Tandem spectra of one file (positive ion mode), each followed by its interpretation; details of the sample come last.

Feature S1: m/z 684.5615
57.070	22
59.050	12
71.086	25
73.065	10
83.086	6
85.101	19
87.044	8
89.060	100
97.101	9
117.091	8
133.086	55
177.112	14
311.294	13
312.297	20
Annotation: [M+NH4]+ of C36H74O10; a weak lead is CCCCCCCCCCCCCCCCCCOCCOCCOCCOCCOCCOCCOCCOCCOCCO or something close to it. Likely class: Organooxygen compounds. RT 8.9 min.
Peak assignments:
57.070: C4H9+
59.050: C3H7O+
71.086: C5H11+
73.065: C4H9O+
83.086: C6H11+
85.101: C6H13+
87.044: C4H7O2+
97.101: C7H13+
117.091: C6H13O2+
311.294: C20H39O2+
Ranked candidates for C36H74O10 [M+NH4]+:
CCCCCCCCCCCCCCCCCCOCCOCCOCCOCCOCCOCCOCCOCCOCCO: 54%
not listed: 46%

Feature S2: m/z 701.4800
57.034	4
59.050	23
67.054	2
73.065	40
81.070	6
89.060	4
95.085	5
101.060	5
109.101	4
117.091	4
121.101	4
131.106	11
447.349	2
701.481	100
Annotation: Ion C36H70NaO11+, likely [M+Na]+ of C36H70O11; structure open. This ion alone may not settle the call. RT 8.9 min.
Peak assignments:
57.034: C3H5O+
59.050: C3H7O+
67.054: C5H7+
73.065: C4H9O+
81.070: C6H9+
89.060: C4H9O2+
95.085: C7H11+
101.060: C5H9O2+
109.101: C8H13+
117.091: C6H13O2+
121.101: C9H13+
131.106: C7H15O2+
701.481: C36H70NaO11+ precursor

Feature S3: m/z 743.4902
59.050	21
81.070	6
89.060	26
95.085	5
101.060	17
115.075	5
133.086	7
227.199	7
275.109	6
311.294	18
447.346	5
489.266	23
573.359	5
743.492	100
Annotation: Fragments with one fitting formula: 101.060 C5H9O2+, 95.085 C7H11+, 89.060 C4H9O2+, 81.070 C6H9+, 59.050 C3H7O+. RT 8.9 min.

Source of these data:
Organism or sample type: Homo sapiens
Mass spectrometer: Q Exactive
Study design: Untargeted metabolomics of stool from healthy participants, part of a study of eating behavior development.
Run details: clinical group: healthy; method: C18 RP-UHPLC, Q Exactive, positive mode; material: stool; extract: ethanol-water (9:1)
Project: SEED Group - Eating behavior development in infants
